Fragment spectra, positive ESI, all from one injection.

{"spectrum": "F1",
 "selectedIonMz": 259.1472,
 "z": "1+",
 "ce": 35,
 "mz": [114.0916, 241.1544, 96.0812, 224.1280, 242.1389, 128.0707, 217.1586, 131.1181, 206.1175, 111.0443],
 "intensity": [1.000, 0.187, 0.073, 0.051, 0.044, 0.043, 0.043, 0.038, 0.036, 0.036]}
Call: Fragments with one fitting formula: 114.0916 C6H12NO+, 96.0812 C6H10N+. Tentative formulas, best first: C12H23N2O2S+ 0.32. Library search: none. The spectrum may be mixed. Eluted at 5.7 min.

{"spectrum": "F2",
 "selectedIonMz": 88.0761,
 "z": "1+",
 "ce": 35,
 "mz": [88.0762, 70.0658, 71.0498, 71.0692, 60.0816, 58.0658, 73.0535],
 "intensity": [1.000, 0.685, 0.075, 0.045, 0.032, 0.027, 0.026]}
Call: Neutral losses: NH3 to 71.0498, H2O to 70.0658. Fragments with one fitting formula: 70.0658 C4H8N+. Commonly read as 70.0658 (proline immonium), though other structures fit. No formula scored well. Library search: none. Eluted at 5.7 min.

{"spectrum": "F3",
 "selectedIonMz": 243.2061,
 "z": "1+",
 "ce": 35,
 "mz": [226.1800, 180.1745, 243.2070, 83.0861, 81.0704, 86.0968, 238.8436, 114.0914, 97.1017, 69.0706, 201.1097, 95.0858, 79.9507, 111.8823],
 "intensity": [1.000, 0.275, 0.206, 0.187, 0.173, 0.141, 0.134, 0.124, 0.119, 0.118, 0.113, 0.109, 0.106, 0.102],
 "annotation": ["C13H24NO2+ (NH3 lost)", "C12H22N+ (CH5NO2 lost)", "C13H27N2O2+ (precursor)", "C6H11+", "C6H9+", "C5H12N+", "", "C6H12NO+", "C7H13+", "C5H9+", "", "C7H11+", "", ""]}
Call: Tentative composition C13H27N2O2+. Eluted at 5.8 min.

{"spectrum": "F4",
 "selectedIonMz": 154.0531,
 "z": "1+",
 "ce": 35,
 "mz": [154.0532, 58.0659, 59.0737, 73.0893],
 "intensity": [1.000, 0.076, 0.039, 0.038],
 "annotation": ["C4H12NO3S+ (precursor)", "C3H8N+ (CH4O3S lost)", "", ""]}
Call: Tentative composition C4H12NO3S+. Likely class: Organic sulfonic acids and derivatives. Eluted at 5.9 min.
Structure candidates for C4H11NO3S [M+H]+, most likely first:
- 0.34 trimethyl(sulfomethyl)azanium, C[N+](C)(C)CS(=O)(=O)[O-]
- 0.66 not listed

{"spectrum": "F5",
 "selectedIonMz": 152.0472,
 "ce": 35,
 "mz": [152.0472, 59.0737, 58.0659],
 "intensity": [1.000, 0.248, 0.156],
 "annotation": ["C6H11KNO+ (precursor)", "", "C3H8N+ (C3H3KO lost)"]}
Call: [M+K]+ of C6H11NO; best candidate, uncertain: Caprolactam, OC1=NCCCCC1. Another ion of the same compound would help confirm this. Eluted at 6.0 min.

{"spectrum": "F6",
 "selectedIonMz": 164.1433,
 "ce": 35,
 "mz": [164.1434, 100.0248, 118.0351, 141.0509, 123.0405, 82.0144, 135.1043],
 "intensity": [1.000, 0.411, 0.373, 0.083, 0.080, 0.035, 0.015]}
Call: Tentative composition C11H18N+. The call may need more than this one scan. The spectrum may be mixed. Eluted at 6.0 min.

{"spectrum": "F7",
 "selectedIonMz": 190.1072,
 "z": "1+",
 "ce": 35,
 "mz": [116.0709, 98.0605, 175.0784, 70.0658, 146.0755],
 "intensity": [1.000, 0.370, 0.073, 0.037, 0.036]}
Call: Tentative formulas, best first: C8H16NO4+ 0.95. The first would be C8H15NO4 as [M+H]+. If C8H16NO4+: assigned ions: 116.0709 C5H10NO2+, 98.0605 C5H8NO+. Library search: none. Eluted at 6.0 min.

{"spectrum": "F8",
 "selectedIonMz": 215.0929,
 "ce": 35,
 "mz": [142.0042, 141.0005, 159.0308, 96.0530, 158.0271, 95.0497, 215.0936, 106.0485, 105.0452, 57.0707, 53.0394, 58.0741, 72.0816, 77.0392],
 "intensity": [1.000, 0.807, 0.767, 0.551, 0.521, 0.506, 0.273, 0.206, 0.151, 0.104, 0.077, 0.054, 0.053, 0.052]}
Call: Neutral losses: C4H8 to 159.0308. Fragments with one fitting formula: 105.0452 C6H5N2+, 95.0497 C6H7O+, 77.0392 C6H5+. No formula scored well. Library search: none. Eluted at 6.1 min.

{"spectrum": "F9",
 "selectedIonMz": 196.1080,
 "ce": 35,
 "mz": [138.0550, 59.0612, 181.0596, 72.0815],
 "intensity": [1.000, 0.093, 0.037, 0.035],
 "annotation": ["C7H8NO2+ (C2H6N2 lost)", "C2H7N2+", "", ""]}
Call: Tentative composition C9H14N3O2+. Eluted at 6.1 min.

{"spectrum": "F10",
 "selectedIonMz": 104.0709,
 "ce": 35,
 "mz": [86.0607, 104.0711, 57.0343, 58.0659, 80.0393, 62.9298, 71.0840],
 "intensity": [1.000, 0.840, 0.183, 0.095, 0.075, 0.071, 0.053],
 "annotation": ["C4H8NO+ (H2O lost)", "C4H10NO2+ (precursor)", "C3H5O+ (CH5NO lost)", "C3H8N+ (CH2O2 lost)", "", "", ""]}
Call: Likely 3-aminoisobutanoic acid, CC(CN)C(=O)O (C4H9NO2, [M+H]+). Eluted at 6.1 min.
Structure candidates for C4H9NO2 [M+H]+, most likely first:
- 0.79 3-aminoisobutanoic acid, CC(CN)C(=O)O
- 0.21 not listed

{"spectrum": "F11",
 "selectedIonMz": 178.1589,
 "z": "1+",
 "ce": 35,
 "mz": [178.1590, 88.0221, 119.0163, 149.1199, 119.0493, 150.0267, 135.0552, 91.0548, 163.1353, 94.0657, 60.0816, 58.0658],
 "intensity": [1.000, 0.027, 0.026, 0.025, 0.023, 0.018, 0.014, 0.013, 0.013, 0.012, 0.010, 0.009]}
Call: Tentative composition C12H20N+. Eluted at 6.1 min.

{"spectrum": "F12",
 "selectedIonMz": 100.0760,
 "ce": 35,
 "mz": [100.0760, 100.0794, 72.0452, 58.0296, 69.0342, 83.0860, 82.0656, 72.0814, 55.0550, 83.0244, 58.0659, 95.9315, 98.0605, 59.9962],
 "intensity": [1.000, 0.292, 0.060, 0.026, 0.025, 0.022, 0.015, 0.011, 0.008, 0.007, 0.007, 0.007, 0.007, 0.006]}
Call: Neutral losses: C2H4 to 72.0452, CH5N to 69.0342, C3H6 to 58.0296. Fragments with one fitting formula: 98.0605 C5H8NO+, 82.0656 C5H8N+, 72.0814 C4H10N+. No formula scored well. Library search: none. The spectrum may be mixed. Eluted at 6.1 min.

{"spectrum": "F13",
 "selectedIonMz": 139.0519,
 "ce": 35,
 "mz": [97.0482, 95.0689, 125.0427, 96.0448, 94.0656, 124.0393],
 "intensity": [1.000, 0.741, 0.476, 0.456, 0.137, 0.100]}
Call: Fragments with one fitting formula: 124.0393 C6H6NO2+, 96.0448 C5H6NO+. No formula scored well. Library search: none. The spectrum may be mixed. Eluted at 6.2 min.

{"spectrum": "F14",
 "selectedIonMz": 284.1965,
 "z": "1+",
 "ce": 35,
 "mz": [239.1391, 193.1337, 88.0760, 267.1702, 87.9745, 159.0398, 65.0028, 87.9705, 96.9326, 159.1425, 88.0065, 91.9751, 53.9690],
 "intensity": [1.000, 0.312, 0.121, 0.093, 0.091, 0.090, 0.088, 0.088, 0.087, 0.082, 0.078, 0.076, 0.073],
 "annotation": ["C12H19N2O3+ (C2H7N lost)", "C11H17N2O+ (C3H9NO2 lost)", "C4H10NO+", "C14H23N2O3+ (NH3 lost)", "", "", "C4HO+", "", "", "", "", "", ""]}
Call: Tentative composition C14H26N3O3+. Eluted at 6.2 min.

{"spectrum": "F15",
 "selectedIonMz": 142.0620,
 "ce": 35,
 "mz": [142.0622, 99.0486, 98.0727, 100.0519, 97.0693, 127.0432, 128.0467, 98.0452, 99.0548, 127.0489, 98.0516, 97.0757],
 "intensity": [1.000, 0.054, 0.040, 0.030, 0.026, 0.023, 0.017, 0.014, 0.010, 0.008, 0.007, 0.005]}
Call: Neutral losses: C2H2O to 100.0519, CO2 to 98.0727. No formula scored well. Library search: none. Eluted at 6.2 min.

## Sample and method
Acquired on: Q Exactive
This injection: method: HILIC positive mode DDA; run type: pooled QC; chromatography: HILIC; SeQuant ZIC- pHILIC (150 x 2.1mm,5um); material: Marine particulate matter
Data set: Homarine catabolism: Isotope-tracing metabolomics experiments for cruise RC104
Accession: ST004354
